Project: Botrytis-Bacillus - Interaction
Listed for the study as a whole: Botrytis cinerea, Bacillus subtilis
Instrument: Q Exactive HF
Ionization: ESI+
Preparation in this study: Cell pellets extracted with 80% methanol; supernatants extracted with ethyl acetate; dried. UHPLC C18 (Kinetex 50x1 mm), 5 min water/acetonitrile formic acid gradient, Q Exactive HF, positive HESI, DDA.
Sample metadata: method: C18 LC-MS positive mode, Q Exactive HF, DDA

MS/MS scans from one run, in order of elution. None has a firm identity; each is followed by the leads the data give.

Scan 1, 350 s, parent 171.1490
55.055:11[C4H7+] 72.045:94[C3H6NO+ (C6H13N lost)] 83.086:26[C6H11+ (C3H8N2O lost)] 89.071:100[C3H9N2O+ (C6H10 lost)] 100.113:12[C6H14N+ (C3H5NO lost)] 171.149:93[precursor]
Annotation: Likely formula C9H18N2O ([M+H]+, ion C9H19N2O+). (p = 0.90).
Ranked candidates for C9H18N2O [M+H]+: 3-Cyclohexyl-1,1-dimethylurea, CN(C)C(=O)NC1CCCCC1, p=28%; not listed, p=72%

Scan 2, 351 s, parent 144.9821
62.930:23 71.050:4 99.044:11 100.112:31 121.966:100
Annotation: Reads as inorganic or metal-containing ion. (p = 0.80)

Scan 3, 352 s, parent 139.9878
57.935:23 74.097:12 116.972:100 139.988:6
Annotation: Reads as inorganic or metal-containing ion. This scan alone may not settle the call. (p = 0.78)

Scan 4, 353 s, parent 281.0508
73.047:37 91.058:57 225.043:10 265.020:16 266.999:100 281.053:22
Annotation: Reads as siloxane background ion. (p = 0.95)

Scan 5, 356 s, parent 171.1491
55.055:10[C4H7+] 72.045:87[C3H6NO+ (C6H13N lost)] 83.086:24[C6H11+ (C3H8N2O lost)] 89.071:100[C3H9N2O+ (C6H10 lost)] 100.112:17[C6H14N+ (C3H5NO lost)] 171.149:89[precursor]
Annotation: Likely formula C9H18N2O ([M+H]+, ion C9H19N2O+). (p = 0.89).
Ranked candidates for C9H18N2O [M+H]+: 3-Cyclohexyl-1,1-dimethylurea, CN(C)C(=O)NC1CCCCC1, p=28%; not listed, p=72%

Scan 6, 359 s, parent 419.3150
57.071:42[C4H9+] 71.086:100[C5H11+] 85.102:40[C6H13+] 149.023:74[C8H5O3+] 193.962:5 217.903:52 221.205:4 303.322:7
Annotation: Likely formula C26H42O4 ([M+H]+, ion C26H43O4+). Class: Benzene and substituted derivatives. (p = 0.95).
Ranked candidates for C26H42O4 [M+H]+: Diisononyl phthalate, CC(C)CCCCCCOC(=O)c1ccccc1C(=O)OCCCCCCC(C)C, p=30%; Bis(3,5,5-trimethylhexyl) phthalate, CC(CCOC(=O)c1ccccc1C(=O)OCCC(C)CC(C)(C)C)CC(C)(C)C, p=5%; bis(2,4-dimethylheptyl) benzene-1,2-dicarboxylate, CCCC(C)CC(C)COC(=O)c1ccccc1C(=O)OCC(C)CC(C)CCC, p=3%; not listed, p=62%

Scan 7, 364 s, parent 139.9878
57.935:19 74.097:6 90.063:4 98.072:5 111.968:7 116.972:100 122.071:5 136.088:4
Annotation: Reads as inorganic or metal-containing ion. (p = 0.80)

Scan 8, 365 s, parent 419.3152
57.071:48[C4H9+] 64.018:5 71.086:100[C5H11+] 81.085:5 85.102:35[C6H13+] 116.126:5 149.023:66[C8H5O3+] 224.230:9 224.255:11
Annotation: Likely formula C26H42O4 ([M+H]+, ion C26H43O4+). Class: Benzene and substituted derivatives. (p = 0.96).
Ranked candidates for C26H42O4 [M+H]+: Diisononyl phthalate, CC(C)CCCCCCOC(=O)c1ccccc1C(=O)OCCCCCCC(C)C, p=30%; Bis(3,5,5-trimethylhexyl) phthalate, CC(CCOC(=O)c1ccccc1C(=O)OCCC(C)CC(C)(C)C)CC(C)(C)C, p=5%; bis(2,4-dimethylheptyl) benzene-1,2-dicarboxylate, CCCC(C)CC(C)COC(=O)c1ccccc1C(=O)OCC(C)CC(C)CCC, p=3%; not listed, p=62%

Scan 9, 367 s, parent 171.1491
55.055:10[C4H7+] 72.045:97[C3H6NO+ (C6H13N lost)] 83.086:27[C6H11+ (C3H8N2O lost)] 89.071:100[C3H9N2O+ (C6H10 lost)] 100.113:25[C6H14N+ (C3H5NO lost)] 171.149:97[precursor]
Annotation: Likely formula C9H18N2O ([M+H]+, ion C9H19N2O+). (p = 0.89).
Ranked candidates for C9H18N2O [M+H]+: 3-Cyclohexyl-1,1-dimethylurea, CN(C)C(=O)NC1CCCCC1, p=28%; not listed, p=72%

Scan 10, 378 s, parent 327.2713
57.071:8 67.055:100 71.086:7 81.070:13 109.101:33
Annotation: Fragments with one fitting formula: 109.101 C8H13+, 81.070 C6H9+.

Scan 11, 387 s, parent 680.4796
52.899:6 57.071:21[C4H9+ from *C(C)(C)C] 137.945:5 303.306:7 303.342:7 327.076:26 383.139:55 439.205:62[C26H32O4P+] 495.266:100[C30H40O4P+] 551.328:43[C34H48O4P+] 607.389:27
Annotation: Likely Tris(2,4-di-tert-butylphenyl)phosphate, CC(C)(C)c1ccc(OP(=O)(Oc2ccc(C(C)(C)C)cc2C(C)(C)C)Oc2ccc(C(C)(C)C)cc2C(C)(C)C)c(C(C)(C)C)c1 (C42H63O4P, [M+NH4]+). Class: Organic phosphoric acids and derivatives. (p = 0.82).
Ranked candidates for C42H63O4P [M+NH4]+: Tris(2,4-di-tert-butylphenyl)phosphate, CC(C)(C)c1ccc(OP(=O)(Oc2ccc(C(C)(C)C)cc2C(C)(C)C)Oc2ccc(C(C)(C)C)cc2C(C)(C)C)c(C(C)(C)C)c1, p=82%; not listed, p=18%

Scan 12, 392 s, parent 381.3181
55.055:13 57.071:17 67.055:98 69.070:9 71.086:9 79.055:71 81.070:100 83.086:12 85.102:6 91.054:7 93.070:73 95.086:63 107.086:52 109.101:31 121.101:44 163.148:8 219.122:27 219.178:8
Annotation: Fragments with one fitting formula: 121.101 C9H13+, 109.101 C8H13+, 107.086 C8H11+, 95.086 C7H11+, 93.070 C7H9+, 91.054 C7H7+, 85.102 C6H13+, 83.086 C6H11+, 81.070 C6H9+, 79.055 C6H7+, 71.086 C5H11+, 69.070 C5H9+, 55.055 C4H7+.

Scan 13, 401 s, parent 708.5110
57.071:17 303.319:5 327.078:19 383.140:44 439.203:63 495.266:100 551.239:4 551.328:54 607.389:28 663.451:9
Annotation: Candidate ion formulas, none certain: C44H71NO4P+, score 0.22.

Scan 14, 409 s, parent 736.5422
57.071:12[C4H9+] 74.097:100[C4H12N+] 77.059:4 224.222:13 303.249:5 383.141:6[C27H20NaO+] 439.198:6 495.259:5 551.327:7
Annotation: Best ion formula, uncertain: C51H71NNaO+. This scan alone may not settle the call. (p = 0.70)

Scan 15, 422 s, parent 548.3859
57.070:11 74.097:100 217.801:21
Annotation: Candidate ion formulas, none certain: C32H55NO4P+, score 0.21. Fragments with one fitting formula: 74.097 C4H12N+, 57.070 C4H9+.
